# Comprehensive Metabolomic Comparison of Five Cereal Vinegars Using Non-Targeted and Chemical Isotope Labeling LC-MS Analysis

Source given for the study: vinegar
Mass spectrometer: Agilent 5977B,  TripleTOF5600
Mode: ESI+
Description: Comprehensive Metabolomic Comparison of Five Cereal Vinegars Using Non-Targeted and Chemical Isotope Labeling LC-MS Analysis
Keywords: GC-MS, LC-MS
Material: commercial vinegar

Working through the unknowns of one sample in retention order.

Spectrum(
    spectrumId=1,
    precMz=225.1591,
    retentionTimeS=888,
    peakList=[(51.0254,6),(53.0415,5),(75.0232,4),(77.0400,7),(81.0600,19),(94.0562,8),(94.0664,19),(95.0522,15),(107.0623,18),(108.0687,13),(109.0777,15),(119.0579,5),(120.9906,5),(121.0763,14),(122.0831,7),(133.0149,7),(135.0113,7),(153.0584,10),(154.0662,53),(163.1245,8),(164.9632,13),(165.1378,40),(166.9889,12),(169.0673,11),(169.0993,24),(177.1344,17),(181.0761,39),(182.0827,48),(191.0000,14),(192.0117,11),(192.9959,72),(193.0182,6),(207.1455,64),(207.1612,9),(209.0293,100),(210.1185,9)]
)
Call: Ion formula probably C12H21N2O2+. Some main peaks are unassigned, so the spectrum may be mixed.

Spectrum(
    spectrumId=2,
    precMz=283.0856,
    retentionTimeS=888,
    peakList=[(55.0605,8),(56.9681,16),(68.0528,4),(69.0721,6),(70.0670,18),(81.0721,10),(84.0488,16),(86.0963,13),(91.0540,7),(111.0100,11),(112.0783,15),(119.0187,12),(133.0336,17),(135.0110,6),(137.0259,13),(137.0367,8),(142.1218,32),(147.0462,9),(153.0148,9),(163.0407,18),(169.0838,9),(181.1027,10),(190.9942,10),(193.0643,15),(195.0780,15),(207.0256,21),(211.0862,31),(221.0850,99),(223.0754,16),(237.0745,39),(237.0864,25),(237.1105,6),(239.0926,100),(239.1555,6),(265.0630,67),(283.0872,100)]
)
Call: By mass alone: 91.0540 C7H7+, 86.0963 C5H12N+.

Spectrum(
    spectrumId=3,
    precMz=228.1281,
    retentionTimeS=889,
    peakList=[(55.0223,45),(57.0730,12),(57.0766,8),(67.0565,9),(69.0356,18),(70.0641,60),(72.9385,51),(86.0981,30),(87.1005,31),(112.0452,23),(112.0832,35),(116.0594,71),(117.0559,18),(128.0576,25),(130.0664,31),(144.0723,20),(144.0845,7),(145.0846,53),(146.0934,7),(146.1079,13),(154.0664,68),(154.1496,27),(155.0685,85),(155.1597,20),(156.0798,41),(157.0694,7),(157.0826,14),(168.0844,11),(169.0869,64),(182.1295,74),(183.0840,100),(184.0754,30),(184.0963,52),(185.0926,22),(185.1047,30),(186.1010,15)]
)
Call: No confident match or formula.
